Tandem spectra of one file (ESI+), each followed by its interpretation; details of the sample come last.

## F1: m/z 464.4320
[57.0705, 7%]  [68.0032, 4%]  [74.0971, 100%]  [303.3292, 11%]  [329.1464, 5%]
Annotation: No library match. No confident formula. Fragments with one fitting formula: 74.0971 C4H12N+, 57.0705 C4H9+. tR 5.9 min.

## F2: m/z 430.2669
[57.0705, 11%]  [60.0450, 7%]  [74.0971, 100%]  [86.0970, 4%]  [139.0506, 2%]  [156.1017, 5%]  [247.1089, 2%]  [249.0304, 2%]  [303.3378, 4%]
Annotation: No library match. No confident formula. Fragments with one fitting formula: 74.0971 C4H12N+, 60.0450 C2H6NO+. tR 1.8 min.

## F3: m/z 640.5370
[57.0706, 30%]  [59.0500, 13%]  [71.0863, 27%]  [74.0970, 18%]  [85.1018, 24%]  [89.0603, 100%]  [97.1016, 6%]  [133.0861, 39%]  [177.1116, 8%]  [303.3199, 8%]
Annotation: [M+NH4]+ of C34H70O9; a weak lead is CCCCCCCCCCCCCCCCCCOCCOCCOCCOCCOCCOCCOCCOCCO or something close to it. Likely class: Organooxygen compounds. Confidence 0.60. tR 6.1 min.
Ranked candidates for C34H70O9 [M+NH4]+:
CCCCCCCCCCCCCCCCCCOCCOCCOCCOCCOCCOCCOCCOCCO 0.60
something else 0.40
Peaks:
m/z 57.0706 C4H9+
m/z 59.0500 C3H7O+
m/z 71.0863 C5H11+
m/z 85.1018 C6H13+
m/z 97.1016 C7H13+

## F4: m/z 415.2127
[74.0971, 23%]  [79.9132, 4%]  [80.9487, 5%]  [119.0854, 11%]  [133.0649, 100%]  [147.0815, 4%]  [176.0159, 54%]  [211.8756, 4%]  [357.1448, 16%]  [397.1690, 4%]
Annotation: C24H31O6+; most likely C24H30O6 as [M+H]+. No structure assigned. This scan alone may not settle the call. Confidence 0.82. tR 4.9 min.
Ranked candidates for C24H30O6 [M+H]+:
Dimethyldibenzylidene sorbitol, Cc1ccc(C2OC3COC(c4ccc(C)c(C)c4)OC3C(C(O)CO)O2)cc1C 0.14
Cc1ccc(C2OCC(C3OC(c4ccc(C)c(C)c4)OC3C(O)CO)O2)cc1C 0.04
CCc1ccc(C2OC3COC(c4ccc(CC)cc4)OC3C(C(O)CO)O2)cc1 0.04
Cc1cc(C)cc(C2OC3COC(c4cc(C)cc(C)c4)OC3C(C(O)CO)O2)c1 0.03
Cc1ccc(C2OC3COC(c4ccc(C)cc4C)OC3C(C(O)CO)O2)c(C)c1 0.03
something else 0.72
Peaks:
m/z 119.0854 C9H11+
m/z 133.0649 C9H9O+

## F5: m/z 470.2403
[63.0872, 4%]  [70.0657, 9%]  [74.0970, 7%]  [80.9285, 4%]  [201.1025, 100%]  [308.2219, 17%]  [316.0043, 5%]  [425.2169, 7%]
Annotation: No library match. No confident formula. Fragments with one fitting formula: 74.0970 C4H12N+, 70.0657 C4H8N+. tR 2.3 min.

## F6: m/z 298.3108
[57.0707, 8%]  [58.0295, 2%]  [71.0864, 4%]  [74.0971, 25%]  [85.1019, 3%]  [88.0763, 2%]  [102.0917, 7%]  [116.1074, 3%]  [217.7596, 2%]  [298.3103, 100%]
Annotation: [M+H]+ of C19H39NO; a weak lead is N,N-diethylpentadecanamide, CCCCCCCCCCCCCCC(=O)N(CC)CC or something close to it. Likely class: Fatty Acyls. Confidence 0.51. tR 5.8 min.
Ranked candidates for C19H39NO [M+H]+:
N,N-diethylpentadecanamide, CCCCCCCCCCCCCCC(=O)N(CC)CC 0.38
something else 0.62
Peaks:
m/z 57.0707 C4H9+
m/z 58.0295 C2H4NO+
m/z 71.0864 C5H11+
m/z 74.0971 C4H12N+
m/z 85.1019 C6H13+
m/z 88.0763 C4H10NO+
m/z 102.0917 C5H12NO+
m/z 116.1074 C6H14NO+
m/z 298.3103 precursor

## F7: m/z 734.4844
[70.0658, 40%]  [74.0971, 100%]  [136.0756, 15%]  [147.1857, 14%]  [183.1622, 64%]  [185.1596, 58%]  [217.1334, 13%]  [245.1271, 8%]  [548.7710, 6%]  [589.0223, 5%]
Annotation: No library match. No confident formula. Fragments with one fitting formula: 136.0756 C8H10NO+. Often a marker: 136.0756 (tyrosine immonium); isomers are possible. tR 4.1 min.

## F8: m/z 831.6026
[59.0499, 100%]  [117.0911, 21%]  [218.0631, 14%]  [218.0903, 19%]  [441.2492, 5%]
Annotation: [M+H]+ of C42H86O15, probably CC(O)COC(C)COC(C)COC(C)COC(C)COC(C)COC(C)COC(C)COC(C)COC(C)COC(C)COC(C)COC(C)COC(C)CO. Likely class: Organooxygen compounds. This scan alone may not settle the call. Confidence 0.74. tR 5.0 min.
Ranked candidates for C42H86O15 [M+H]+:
CC(O)COC(C)COC(C)COC(C)COC(C)COC(C)COC(C)COC(C)COC(C)COC(C)COC(C)COC(C)COC(C)COC(C)CO 0.74
something else 0.26
Peaks:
m/z 59.0499 C3H7O+
m/z 117.0911 C6H13O2+
m/z 441.2492 C23H37O8+

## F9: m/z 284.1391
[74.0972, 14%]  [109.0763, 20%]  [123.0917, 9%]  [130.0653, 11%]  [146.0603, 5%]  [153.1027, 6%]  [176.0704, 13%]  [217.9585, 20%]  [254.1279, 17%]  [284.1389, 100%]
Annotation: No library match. No confident formula. Precursor loses CH2O to 254.1279. Fragments with one fitting formula: 153.1027 C8H13N2O+, 130.0653 C9H8N+, 123.0917 C7H11N2+, 109.0763 C6H9N2+. Often a marker: 130.0653 (indole methylene); isomers are possible. tR 0.9 min.

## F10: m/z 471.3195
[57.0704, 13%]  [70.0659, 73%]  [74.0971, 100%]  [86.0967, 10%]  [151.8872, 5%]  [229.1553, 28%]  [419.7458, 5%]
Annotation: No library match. No confident formula. Fragments with one fitting formula: 86.0967 C5H12N+, 57.0704 C4H9+. tR 2.8 min.

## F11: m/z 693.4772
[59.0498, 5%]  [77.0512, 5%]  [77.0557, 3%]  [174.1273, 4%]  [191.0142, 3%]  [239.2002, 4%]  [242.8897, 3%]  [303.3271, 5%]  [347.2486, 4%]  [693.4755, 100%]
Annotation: Tentative composition C34H70NaO12+. Another ion of the same compound would help confirm this. tR 5.2 min.

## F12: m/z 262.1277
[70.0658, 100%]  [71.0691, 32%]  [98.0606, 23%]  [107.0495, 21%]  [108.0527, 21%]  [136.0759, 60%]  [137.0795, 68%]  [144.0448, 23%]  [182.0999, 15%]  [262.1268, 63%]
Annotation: [M+H]+ of C14H16N2O3; a weak lead is cyclo(tyrosyl-prolyl), O=C1NC(Cc2ccc(O)cc2)C(=O)N2CCCC12 or something close to it. The selected precursor is its M+1 isotope peak. Confidence 0.67. tR 0.5 min.

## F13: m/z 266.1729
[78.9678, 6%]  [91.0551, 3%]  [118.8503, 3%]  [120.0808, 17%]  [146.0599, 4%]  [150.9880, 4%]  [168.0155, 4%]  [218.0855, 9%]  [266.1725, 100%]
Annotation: The ion is C13H25NNaO3+. Another ion of the same compound would help confirm this. tR 3.4 min.

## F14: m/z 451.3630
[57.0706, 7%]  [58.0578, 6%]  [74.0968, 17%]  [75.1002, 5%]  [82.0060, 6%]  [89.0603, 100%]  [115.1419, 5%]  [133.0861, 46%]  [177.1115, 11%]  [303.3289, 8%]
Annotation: [M+H]+ of C24H50O7; a weak lead is Hexaethylene glycol monododecyl ether, CCCCCCCCCCCCOCCOCCOCCOCCOCCOCCO or something close to it. Likely class: Organooxygen compounds. This scan alone may not settle the call. Confidence 0.51. tR 5.3 min.
Ranked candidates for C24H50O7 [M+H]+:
Hexaethylene glycol monododecyl ether, CCCCCCCCCCCCOCCOCCOCCOCCOCCOCCO 0.51
something else 0.49
Peaks:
m/z 57.0706 C4H9+

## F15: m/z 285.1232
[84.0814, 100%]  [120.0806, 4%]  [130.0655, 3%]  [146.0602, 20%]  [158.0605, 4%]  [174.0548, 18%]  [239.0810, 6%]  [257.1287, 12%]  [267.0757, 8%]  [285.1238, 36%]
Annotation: C16H17N2O3+; most likely C16H16N2O3 as [M+H]+. No structure assigned. Confidence 0.87. tR 2.4 min.
Peaks:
m/z 84.0814 C5H10N+
m/z 120.0806 C8H10N+
m/z 146.0602 C9H8NO+
m/z 174.0548 C10H8NO2+
m/z 257.1287 C15H17N2O2+ (CO lost)
m/z 285.1238 precursor

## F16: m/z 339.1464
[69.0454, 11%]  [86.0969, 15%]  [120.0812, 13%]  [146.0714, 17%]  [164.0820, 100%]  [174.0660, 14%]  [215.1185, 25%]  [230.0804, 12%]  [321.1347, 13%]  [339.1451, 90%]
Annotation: Tentative composition C18H19N4O3+. Confidence 0.81. tR 1.4 min.
Peaks:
m/z 69.0454 C3H5N2+
m/z 86.0969 C5H12N+
m/z 120.0812 C8H10N+
m/z 146.0714 C8H8N3+
m/z 164.0820 C8H10N3O+
m/z 174.0660 C9H8N3O+
m/z 215.1185 C13H15N2O+
m/z 230.0804 C11H10N4O2+•
m/z 321.1347 C18H17N4O2+ (H2O lost)
m/z 339.1451 precursor

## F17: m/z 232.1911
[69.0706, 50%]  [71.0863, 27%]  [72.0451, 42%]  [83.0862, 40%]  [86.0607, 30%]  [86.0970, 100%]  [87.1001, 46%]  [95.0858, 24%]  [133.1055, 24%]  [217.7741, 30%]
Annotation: Tentative composition C12H26NO3+. The call may need more than this one scan. Confidence 0.76. tR 3.4 min.
Peaks:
m/z 69.0706 C5H9+
m/z 71.0863 C5H11+
m/z 72.0451 C3H6NO+
m/z 83.0862 C6H11+
m/z 86.0607 C4H8NO+
m/z 86.0970 C5H12N+
m/z 95.0858 C7H11+

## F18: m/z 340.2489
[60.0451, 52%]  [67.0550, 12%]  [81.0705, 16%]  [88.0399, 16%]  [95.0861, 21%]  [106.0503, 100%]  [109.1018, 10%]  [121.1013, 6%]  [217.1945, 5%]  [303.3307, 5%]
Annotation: C19H34NO4+; most likely C19H33NO4 as [M+H]+. No structure assigned. Confidence 0.79. tR 4.1 min.
Peaks:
m/z 60.0451 C2H6NO+
m/z 67.0550 C5H7+
m/z 81.0705 C6H9+
m/z 88.0399 C3H6NO2+
m/z 95.0861 C7H11+
m/z 106.0503 C3H8NO3+
m/z 109.1018 C8H13+
m/z 121.1013 C9H13+

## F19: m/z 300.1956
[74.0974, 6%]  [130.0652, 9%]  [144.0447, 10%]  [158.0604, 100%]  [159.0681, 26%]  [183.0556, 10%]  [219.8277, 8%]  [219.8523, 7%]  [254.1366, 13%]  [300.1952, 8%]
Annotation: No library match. Tentative formulas, best first: C19H26NO2+, score 0.37. Fragments with one fitting formula: 130.0652 C9H8N+. tR 4.0 min.

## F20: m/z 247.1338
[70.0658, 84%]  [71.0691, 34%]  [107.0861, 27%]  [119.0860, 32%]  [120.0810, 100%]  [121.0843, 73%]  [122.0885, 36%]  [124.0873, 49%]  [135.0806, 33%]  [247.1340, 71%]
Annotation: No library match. No confident formula. Fragments with one fitting formula: 135.0806 C9H11O+, 124.0873 C6H10N3+, 119.0860 C9H11+, 107.0861 C8H11+. tR 4.4 min.

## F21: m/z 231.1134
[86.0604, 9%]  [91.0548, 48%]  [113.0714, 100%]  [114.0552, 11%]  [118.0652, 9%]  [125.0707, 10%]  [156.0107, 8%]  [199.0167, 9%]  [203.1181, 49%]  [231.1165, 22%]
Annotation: C13H15N2O2+; most likely C13H14N2O2 as [M+H]+. No structure assigned. Confidence 0.71. tR 4.5 min.
Ranked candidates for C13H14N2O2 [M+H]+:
2-benzyl-4-(dimethylaminomethylidene)-1,3-oxazol-5-one, CN(C)C=C1N=C(Cc2ccccc2)OC1=O 0.11
something else 0.89
Peaks:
m/z 86.0604 C4H8NO+
m/z 91.0548 C7H7+
m/z 113.0714 C5H9N2O+
m/z 114.0552 C5H8NO2+
m/z 118.0652 C8H8N+
m/z 125.0707 C6H9N2O+
m/z 203.1181 C12H15N2O+ (CO lost)

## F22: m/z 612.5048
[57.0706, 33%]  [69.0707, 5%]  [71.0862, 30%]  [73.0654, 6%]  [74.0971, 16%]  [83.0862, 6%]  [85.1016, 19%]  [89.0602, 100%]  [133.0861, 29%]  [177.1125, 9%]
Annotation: [M+NH4]+ of C32H66O9; a weak lead is CCCCCCCCCCCCOCCOCCOCCOCCOCCOCCOCCOCCOCCCC or something close to it. Confidence 0.64. tR 5.8 min.
Ranked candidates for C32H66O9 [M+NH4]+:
CCCCCCCCCCCCOCCOCCOCCOCCOCCOCCOCCOCCOCCCC 0.64
CCCCCCCCCCCCCCCCOCCOCCOCCOCCOCCOCCOCCOCCO 0.04
something else 0.32
Peaks:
m/z 57.0706 C4H9+
m/z 69.0707 C5H9+
m/z 71.0862 C5H11+
m/z 73.0654 C4H9O+
m/z 83.0862 C6H11+
m/z 85.1016 C6H13+

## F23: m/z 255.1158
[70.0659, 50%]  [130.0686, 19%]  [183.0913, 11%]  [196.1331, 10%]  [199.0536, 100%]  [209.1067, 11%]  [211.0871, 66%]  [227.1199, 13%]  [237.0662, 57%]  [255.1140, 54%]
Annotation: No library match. No confident formula. Precursor loses C4H8 to 199.0536. tR 2.6 min.

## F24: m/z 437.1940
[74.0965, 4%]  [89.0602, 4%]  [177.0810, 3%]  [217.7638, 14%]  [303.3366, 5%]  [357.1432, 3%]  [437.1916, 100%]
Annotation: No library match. No confident formula. Fragments with one fitting formula: 89.0602 C4H9O2+, 74.0965 C4H12N+. Often a marker: 89.0602 (polyethylene glycol unit); isomers are possible. tR 5.0 min.

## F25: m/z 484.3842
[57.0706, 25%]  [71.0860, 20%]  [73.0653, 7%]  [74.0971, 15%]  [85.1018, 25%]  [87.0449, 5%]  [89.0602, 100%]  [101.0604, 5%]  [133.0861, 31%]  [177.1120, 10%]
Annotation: [M+NH4]+ of C24H50O8; a weak lead is CCCCCCCCCCOCCOCCOCCOCCOCCOCCOCCO or something close to it. Likely class: Organooxygen compounds. Confidence 0.65. tR 5.0 min.
Ranked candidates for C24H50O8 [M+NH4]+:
CCCCCCCCCCOCCOCCOCCOCCOCCOCCOCCO 0.65
something else 0.35
Peaks:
m/z 57.0706 C4H9+
m/z 71.0860 C5H11+
m/z 73.0653 C4H9O+
m/z 85.1018 C6H13+
m/z 87.0449 C4H7O2+
m/z 89.0602 C4H9O2+
m/z 101.0604 C5H9O2+
m/z 133.0861 C6H13O3+
m/z 177.1120 C8H17O4+

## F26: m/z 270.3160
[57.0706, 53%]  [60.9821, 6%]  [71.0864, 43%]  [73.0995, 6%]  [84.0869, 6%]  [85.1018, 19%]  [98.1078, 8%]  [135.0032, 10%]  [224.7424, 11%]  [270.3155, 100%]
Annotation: The ion is C18H40N+. Likely class: Organonitrogen compounds. This scan alone may not settle the call. Confidence 0.97. tR 7.2 min.
Peaks:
m/z 57.0706 C4H9+
m/z 71.0864 C5H11+
m/z 85.1018 C6H13+
m/z 270.3155 precursor

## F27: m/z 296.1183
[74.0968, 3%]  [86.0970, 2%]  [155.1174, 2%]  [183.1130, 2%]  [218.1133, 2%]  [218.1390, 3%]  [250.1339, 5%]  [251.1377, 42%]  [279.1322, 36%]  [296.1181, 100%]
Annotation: Tentative composition C20H14N3+. Another ion of the same compound would help confirm this. tR 2.6 min.

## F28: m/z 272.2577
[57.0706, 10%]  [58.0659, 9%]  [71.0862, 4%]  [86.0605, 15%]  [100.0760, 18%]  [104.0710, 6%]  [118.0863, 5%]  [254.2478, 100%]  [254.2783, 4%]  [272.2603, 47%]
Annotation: C16H34NO2+; most likely C16H33NO2 as [M+H]+. No structure assigned. Confidence 0.79. tR 4.2 min.
Ranked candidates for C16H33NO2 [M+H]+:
CCCCCCCCCCCCN1CCOC(O)C1 (in silico) 0.11
something else 0.89
Peaks:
m/z 57.0706 C4H9+
m/z 58.0659 C3H8N+
m/z 71.0862 C5H11+
m/z 86.0605 C4H8NO+
m/z 100.0760 C5H10NO+
m/z 104.0710 C4H10NO2+
m/z 118.0863 C5H12NO2+
m/z 254.2478 C16H32NO+ (H2O lost)
m/z 272.2603 precursor

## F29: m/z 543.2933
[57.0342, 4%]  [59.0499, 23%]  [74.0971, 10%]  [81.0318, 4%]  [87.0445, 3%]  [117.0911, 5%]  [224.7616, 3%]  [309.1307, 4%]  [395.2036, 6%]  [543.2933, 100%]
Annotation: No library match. No confident formula. Fragments with one fitting formula: 117.0911 C6H13O2+, 87.0445 C4H7O2+. tR 5.4 min.

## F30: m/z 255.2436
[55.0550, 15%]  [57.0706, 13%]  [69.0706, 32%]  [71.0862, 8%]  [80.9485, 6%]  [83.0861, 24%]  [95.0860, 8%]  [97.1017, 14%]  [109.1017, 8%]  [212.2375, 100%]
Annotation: Tentative composition C15H31N2O+. Confidence 0.76. tR 5.1 min.
Peaks:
m/z 55.0550 C4H7+
m/z 57.0706 C4H9+
m/z 69.0706 C5H9+
m/z 71.0862 C5H11+
m/z 83.0861 C6H11+
m/z 95.0860 C7H11+
m/z 97.1017 C7H13+
m/z 109.1017 C8H13+
m/z 212.2375 C14H30N+ (HNCO lost)

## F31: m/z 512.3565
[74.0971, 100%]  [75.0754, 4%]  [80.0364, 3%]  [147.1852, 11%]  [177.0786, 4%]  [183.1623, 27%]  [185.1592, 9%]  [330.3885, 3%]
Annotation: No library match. Tentative formulas, best first: C26H51NNaO7+, score 0.15. Fragments with one fitting formula: 74.0971 C4H12N+. tR 1.3 min.

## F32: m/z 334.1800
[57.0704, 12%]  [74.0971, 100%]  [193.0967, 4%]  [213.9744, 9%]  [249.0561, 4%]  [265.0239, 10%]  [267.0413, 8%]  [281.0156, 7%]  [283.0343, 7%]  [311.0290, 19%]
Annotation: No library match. Tentative formulas, best first: C22H24NO2+, score 0.26. Fragments with one fitting formula: 74.0971 C4H12N+, 57.0704 C4H9+. tR 0.6 min.

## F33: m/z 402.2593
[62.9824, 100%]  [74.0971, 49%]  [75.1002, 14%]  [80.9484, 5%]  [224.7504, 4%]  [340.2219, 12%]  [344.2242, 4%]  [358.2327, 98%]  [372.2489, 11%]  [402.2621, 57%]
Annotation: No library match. No confident formula. Precursor loses CH2O to 372.2489. Fragments with one fitting formula: 74.0971 C4H12N+. tR 5.3 min.

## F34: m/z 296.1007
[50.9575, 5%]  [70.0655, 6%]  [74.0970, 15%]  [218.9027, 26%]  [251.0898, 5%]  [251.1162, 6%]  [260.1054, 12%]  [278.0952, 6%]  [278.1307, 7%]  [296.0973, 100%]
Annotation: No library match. No confident formula. Fragments with one fitting formula: 74.0970 C4H12N+, 70.0655 C4H8N+. Often a marker: 70.0655 (proline immonium); isomers are possible. tR 2.4 min.

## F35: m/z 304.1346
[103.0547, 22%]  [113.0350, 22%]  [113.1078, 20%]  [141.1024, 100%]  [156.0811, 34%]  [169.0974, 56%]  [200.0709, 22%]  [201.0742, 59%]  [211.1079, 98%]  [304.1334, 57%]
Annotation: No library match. No confident formula. Fragments with one fitting formula: 169.0974 C8H13N2O2+, 156.0811 C11H10N+, 141.1024 C7H13N2O+, 113.1078 C6H13N2+, 113.0350 C4H5N2O2+, 103.0547 C8H7+. tR 2.6 min.

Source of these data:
Species: Bacillus subtilis
Treatment: untreated control
Study: ChemProp2-Xenobiotic Metabolism
Tags: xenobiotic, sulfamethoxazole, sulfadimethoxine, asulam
